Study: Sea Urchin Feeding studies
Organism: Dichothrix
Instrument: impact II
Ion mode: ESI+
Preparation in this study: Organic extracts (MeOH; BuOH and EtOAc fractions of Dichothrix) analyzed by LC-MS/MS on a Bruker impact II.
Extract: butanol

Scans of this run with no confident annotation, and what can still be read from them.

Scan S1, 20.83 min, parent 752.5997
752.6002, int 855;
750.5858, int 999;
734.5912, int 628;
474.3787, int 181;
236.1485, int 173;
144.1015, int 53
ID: Neutral losses: H2O to 734.5912. Tentative formulas, best first: C44H82NO8+ 0.82; C42H83NNaO8+ 0.15. Top candidate: [M+H]+ of C44H81NO8. Under C44H82NO8+: assigned ions: 734.5912 C44H80NO7+, 474.3787 C26H52NO6+, 236.1485 C10H22NO5+, 144.1015 C7H14NO2+.

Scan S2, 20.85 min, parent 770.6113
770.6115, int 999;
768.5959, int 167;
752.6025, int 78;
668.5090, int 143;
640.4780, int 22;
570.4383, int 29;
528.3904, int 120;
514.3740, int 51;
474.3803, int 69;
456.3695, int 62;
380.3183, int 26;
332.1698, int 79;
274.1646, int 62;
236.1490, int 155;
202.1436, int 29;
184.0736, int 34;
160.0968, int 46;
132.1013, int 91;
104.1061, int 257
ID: Neutral losses: H2O to 752.6025. Low-mass fragments fit 160.0968 C7H14NO3+, 104.1061 C5H14NO+.

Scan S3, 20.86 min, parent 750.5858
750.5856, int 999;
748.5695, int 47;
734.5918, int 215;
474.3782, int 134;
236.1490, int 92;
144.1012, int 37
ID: Tentative formulas, best first: C44H80NO8+ 0.83. Top candidate: [M+H]+ of C44H79NO8. Under C44H80NO8+: main product ions: 474.3782 C26H52NO6+, 236.1490 C10H22NO5+, 144.1012 C7H14NO2+.

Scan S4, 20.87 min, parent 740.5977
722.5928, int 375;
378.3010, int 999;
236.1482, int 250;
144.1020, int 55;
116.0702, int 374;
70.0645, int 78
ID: Low-mass fragments fit 144.1020 C7H14NO2+, 116.0702 C5H10NO2+, 70.0645 C4H8N+.

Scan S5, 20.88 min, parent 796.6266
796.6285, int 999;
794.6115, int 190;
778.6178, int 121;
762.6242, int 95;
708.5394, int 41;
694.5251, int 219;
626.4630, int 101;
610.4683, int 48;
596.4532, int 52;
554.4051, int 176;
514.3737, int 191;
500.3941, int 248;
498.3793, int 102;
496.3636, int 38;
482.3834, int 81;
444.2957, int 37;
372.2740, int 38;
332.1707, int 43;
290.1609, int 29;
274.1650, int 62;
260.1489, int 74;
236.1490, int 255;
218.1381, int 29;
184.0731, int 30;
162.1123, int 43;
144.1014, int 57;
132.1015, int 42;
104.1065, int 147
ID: Neutral losses: H2O to 778.6178. Low-mass fragments fit 162.1123 C7H16NO3+, 104.1065 C5H14NO+.

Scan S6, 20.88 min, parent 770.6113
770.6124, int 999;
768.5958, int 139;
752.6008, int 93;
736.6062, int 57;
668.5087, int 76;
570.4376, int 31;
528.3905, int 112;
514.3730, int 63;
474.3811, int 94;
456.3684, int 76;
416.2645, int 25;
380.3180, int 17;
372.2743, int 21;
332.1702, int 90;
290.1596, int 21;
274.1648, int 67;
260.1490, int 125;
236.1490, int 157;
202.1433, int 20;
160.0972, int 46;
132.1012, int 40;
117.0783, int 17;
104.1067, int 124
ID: Neutral losses: H2O to 752.6008. Low-mass fragments fit 160.0972 C7H14NO3+, 104.1067 C5H14NO+.

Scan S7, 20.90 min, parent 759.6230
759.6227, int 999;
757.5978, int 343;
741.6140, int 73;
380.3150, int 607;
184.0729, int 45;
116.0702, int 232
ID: Possibly a dimer of the ion at 380.3150. Neutral losses: H2O to 741.6140. Low-mass fragments fit 116.0702 C5H10NO2+.

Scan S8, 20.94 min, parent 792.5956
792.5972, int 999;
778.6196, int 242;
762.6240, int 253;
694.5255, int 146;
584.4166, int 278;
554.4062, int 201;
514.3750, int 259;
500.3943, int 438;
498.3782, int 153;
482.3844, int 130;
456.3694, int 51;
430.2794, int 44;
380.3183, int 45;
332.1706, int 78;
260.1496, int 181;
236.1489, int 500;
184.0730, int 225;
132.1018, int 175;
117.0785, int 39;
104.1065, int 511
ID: Low-mass fragments fit 132.1018 C6H14NO2+, 104.1065 C5H14NO+.

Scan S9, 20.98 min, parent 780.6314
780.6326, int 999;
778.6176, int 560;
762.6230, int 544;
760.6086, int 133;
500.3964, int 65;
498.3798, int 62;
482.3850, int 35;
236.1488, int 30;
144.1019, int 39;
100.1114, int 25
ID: Neutral losses: H2O to 762.6230. Low-mass fragments fit 144.1019 C7H14NO2+.

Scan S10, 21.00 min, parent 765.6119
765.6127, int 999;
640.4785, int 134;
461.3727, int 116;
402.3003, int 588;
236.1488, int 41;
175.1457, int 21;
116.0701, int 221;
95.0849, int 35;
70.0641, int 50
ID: Low-mass fragments fit 116.0701 C5H10NO2+, 95.0849 C7H11+.

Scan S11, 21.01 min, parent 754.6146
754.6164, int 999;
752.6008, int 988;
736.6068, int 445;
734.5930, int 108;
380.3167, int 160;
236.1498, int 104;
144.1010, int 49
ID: Tentative formulas, best first: C44H84NO8+ 0.76. Top candidate: [M+H]+ of C44H83NO8. Under C44H84NO8+: peaks explained: 736.6068 C44H82NO7+, 380.3167 C23H42NO3+, 236.1498 C10H22NO5+, 144.1010 C7H14NO2+.

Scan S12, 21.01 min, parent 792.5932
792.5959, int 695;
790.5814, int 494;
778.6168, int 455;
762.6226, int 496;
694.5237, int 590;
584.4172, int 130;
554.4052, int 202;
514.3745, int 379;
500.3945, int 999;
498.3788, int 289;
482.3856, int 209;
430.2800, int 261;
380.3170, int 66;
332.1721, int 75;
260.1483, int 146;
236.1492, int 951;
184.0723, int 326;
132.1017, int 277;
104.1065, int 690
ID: Low-mass fragments fit 132.1017 C6H14NO2+, 104.1065 C5H14NO+.

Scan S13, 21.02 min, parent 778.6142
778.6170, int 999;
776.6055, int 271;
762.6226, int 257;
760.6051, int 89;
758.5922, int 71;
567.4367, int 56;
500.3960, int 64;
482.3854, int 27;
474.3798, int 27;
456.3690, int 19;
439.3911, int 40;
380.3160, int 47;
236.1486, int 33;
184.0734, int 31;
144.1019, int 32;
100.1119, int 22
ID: Neutral losses: H2O to 760.6051. Low-mass fragments fit 144.1019 C7H14NO2+, 100.1119 C6H14N+.

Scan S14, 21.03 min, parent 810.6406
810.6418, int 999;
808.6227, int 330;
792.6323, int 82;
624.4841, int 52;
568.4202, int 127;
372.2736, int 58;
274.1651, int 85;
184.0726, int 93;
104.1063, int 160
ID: Neutral losses: H2O to 792.6323. Low-mass fragments fit 104.1063 C5H14NO+.

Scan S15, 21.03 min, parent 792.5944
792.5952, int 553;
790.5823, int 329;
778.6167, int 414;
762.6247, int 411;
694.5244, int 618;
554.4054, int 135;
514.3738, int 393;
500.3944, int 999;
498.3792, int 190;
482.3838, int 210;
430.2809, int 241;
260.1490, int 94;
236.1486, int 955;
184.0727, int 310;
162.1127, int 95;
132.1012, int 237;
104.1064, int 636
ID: Low-mass fragments fit 162.1127 C7H16NO3+, 104.1064 C5H14NO+.

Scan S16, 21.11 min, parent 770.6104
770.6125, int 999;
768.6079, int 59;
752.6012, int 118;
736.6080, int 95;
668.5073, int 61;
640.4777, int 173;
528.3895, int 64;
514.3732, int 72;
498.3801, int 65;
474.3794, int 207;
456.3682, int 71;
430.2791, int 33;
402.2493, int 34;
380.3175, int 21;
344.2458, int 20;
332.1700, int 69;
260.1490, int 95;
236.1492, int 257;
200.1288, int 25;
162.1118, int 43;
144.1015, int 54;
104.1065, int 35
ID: Neutral losses: H2O to 752.6012. Low-mass fragments fit 104.1065 C5H14NO+.

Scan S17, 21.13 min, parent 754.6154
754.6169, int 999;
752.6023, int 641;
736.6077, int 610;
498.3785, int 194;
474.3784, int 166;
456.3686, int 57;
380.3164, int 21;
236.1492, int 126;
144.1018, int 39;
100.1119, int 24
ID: Tentative formulas, best first: C44H84NO8+ 0.86. Top candidate: [M+H]+ of C44H83NO8. Under C44H84NO8+: main product ions: 736.6077 C44H82NO7+, 498.3785 C28H52NO6+, 474.3784 C26H52NO6+, 456.3686 C26H50NO5+, 236.1492 C10H22NO5+, 144.1018 C7H14NO2+.

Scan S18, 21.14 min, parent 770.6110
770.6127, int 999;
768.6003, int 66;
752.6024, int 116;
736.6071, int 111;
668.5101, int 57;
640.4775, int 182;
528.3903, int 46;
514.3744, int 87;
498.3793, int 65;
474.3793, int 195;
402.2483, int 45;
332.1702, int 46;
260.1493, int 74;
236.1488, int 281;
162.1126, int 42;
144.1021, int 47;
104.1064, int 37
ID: Neutral losses: H2O to 752.6024. Low-mass fragments fit 162.1126 C7H16NO3+, 144.1021 C7H14NO2+, 104.1064 C5H14NO+.

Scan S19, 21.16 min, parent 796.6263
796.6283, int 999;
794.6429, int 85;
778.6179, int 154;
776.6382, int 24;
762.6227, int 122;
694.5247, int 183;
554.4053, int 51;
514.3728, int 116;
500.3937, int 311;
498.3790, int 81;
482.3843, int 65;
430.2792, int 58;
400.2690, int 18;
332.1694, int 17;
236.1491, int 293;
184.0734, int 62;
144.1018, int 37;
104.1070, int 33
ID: Neutral losses: H2O to 778.6179. Low-mass fragments fit 144.1018 C7H14NO2+, 104.1070 C5H14NO+.
